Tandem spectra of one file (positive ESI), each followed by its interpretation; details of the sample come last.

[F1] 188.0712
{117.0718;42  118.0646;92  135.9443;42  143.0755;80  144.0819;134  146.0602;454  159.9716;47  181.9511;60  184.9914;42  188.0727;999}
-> Precursor loses C2H2O to 146.0602, CO2 to 144.0819. Ranked ion formulas (unconfirmed): C11H10NO2+, score 0.82. If C11H10NO2+: peaks explained: 146.0602 C9H8NO+, 144.0819 C10H10N+, 118.0646 C8H8N+. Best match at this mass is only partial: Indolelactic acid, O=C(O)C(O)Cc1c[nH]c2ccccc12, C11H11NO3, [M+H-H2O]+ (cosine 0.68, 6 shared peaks). Elutes at 0.9 min.

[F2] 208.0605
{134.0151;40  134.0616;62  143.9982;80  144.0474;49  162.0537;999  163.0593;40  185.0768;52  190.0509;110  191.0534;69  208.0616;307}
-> The ion is C10H10NO4+. This scan alone may not settle the call. Elutes at 1.5 min.

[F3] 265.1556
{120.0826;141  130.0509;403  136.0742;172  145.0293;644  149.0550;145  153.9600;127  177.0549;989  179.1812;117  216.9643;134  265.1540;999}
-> Likely formula C14H20N2O3 ([M+H]+, ion C14H21N2O3+). Elutes at 1.8 min.
Structure candidates for C14H20N2O3 [M+H]+, most likely first: Feruloylputrescine, COc1cc(C=CC(=O)NCCCCN)ccc1O 0.23; COc1ccc(C=CC(=O)NCCCCN)cc1O 0.11; other 0.66
Fragment ions: 265.1540: C14H21N2O3+ (precursor); 177.0549: C10H9O3+ (loss of C4H12N2); 145.0293: C9H5O2+; 130.0509: C5H8NO3+

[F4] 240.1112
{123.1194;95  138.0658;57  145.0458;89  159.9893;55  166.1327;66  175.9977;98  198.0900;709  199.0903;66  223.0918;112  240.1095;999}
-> Fragments with one fitting formula: 138.0658 C6H8N3O+. Ranked ion formulas (unconfirmed): C7H19N3O4P+, score 0.08. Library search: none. Elutes at 0.8 min.

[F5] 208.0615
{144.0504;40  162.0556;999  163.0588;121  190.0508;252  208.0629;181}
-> Likely formula C10H9NO4 ([M+H]+, ion C10H10NO4+). This scan alone may not settle the call. Elutes at 1.5 min.
Structure candidates for C10H9NO4 [M+H]+, most likely first: 2-(6-hydroxy-2-oxo-1,3-dihydroindol-3-yl)acetic acid, O=C(O)CC1C(=O)Nc2cc(O)ccc21 0.15; 2-(5-hydroxy-2-oxo-1,3-dihydroindol-3-yl)acetic acid, O=C(O)CC1C(=O)Nc2ccc(O)cc21 (in silico) 0.06; other 0.79
Fragment ions: 208.0629: C10H10NO4+ (precursor); 190.0508: C10H8NO3+ (loss of H2O); 162.0556: C9H8NO2+ (loss of CH2O2)

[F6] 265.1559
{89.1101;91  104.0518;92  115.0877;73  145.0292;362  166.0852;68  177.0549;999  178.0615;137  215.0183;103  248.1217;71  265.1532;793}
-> Fragments with one fitting formula: 115.0877 C5H11N2O+. Ranked ion formulas (unconfirmed): C14H21N2O3+, score 0.21. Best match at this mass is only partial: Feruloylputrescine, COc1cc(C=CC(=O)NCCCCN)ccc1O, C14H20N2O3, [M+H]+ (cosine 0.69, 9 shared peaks). Elutes at 1.8 min.

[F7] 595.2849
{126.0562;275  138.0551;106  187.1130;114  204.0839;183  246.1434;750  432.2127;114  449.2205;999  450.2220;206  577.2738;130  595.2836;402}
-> Precursor loses H2O to 577.2738. Fragments with one fitting formula: 126.0562 C6H8NO2+. Formula: undetermined. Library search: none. Elutes at 0.7 min.

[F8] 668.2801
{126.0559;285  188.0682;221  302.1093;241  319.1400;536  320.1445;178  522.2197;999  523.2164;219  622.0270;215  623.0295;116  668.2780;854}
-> Precursor loses C6H10O4 to 522.2197. Fragments with one fitting formula: 126.0559 C6H8NO2+. Formula: undetermined. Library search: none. Elutes at 1.9 min.

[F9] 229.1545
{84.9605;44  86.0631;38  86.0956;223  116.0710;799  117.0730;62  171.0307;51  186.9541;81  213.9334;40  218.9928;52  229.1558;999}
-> Likely formula C11H20N2O3 ([M+H]+, ion C11H21N2O3+). Likely class: Carboxylic acids and derivatives. This scan alone may not settle the call. Elutes at 0.9 min.
Structure candidates for C11H20N2O3 [M+H]+, most likely first: H-Ile-Pro-OH, CCC(C)C(N)C(=O)N1CCCC1C(=O)O 0.17; Leucylproline, CC(C)CC(N)C(=O)N1CCCC1C(=O)O 0.13; other 0.70
Fragment ions: 229.1558: C11H21N2O3+ (precursor); 116.0710: C5H10NO2+

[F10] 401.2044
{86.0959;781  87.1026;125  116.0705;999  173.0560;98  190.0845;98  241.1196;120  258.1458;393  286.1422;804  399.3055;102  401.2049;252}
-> Likely formula C17H28N4O7 ([M+H]+, ion C17H29N4O7+). Elutes at 2.0 min.
Fragment ions: 401.2049: C17H29N4O7+ (precursor); 258.1458: C11H20N3O4+; 241.1196: C11H17N2O4+; 173.0560: C6H9N2O4+; 116.0705: C5H10NO2+; 86.0959: C5H12N+

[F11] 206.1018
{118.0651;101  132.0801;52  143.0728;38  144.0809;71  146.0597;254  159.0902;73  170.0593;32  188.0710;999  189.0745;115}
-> Fragments with one fitting formula: 144.0809 C10H10N+. Formula: undetermined. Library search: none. Elutes at 0.9 min.

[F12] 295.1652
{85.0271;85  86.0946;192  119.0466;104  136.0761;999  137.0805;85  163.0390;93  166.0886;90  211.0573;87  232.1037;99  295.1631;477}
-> [M+H]+ of C15H22N2O4; a weak lead is H-Tyr-Leu-OH, CC(C)CC(NC(=O)C(N)Cc1ccc(O)cc1)C(=O)O or something close to it. Likely class: Carboxylic acids and derivatives. Elutes at 1.9 min.
Structure candidates for C15H22N2O4 [M+H]+, most likely first: H-Tyr-Leu-OH, CC(C)CC(NC(=O)C(N)Cc1ccc(O)cc1)C(=O)O 0.14; H-Tyr-Ile-OH, CCC(C)C(NC(=O)C(N)Cc1ccc(O)cc1)C(=O)O 0.05; H-Leu-Tyr-OH, CC(C)CC(N)C(=O)NC(Cc1ccc(O)cc1)C(=O)O 0.04; CCCCC(NC(=O)C(N)Cc1ccc(O)cc1)C(=O)O 0.03; other 0.74
Fragment ions: 295.1631: C15H23N2O4+ (precursor); 163.0390: C9H7O3+; 136.0761: C8H10NO+

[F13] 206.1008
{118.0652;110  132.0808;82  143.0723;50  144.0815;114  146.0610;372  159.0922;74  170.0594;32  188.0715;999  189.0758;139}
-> Fragments with one fitting formula: 144.0815 C10H10N+, 132.0808 C9H10N+, 118.0652 C8H8N+. Formula: undetermined. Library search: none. Elutes at 0.9 min.

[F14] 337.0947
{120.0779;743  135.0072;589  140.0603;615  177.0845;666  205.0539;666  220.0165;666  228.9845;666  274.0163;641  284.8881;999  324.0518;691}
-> Best ion formula, uncertain: C16H18ClN2O4+. This scan alone may not settle the call. Elutes at 1.3 min.

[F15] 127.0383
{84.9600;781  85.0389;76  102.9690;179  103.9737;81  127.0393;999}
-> Reads as inorganic or metal-containing ion. This scan alone may not settle the call. Elutes at 1.2 min.

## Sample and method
Species: Homo sapiens
Instrument: impact
Study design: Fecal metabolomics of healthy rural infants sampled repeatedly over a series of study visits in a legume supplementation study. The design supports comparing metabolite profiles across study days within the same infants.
Time: day 18
Material: feces
Extract: ethanol-water (9:1)
Clinical group: healthy
Method: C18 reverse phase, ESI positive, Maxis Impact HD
Study: Malawi Legume Study
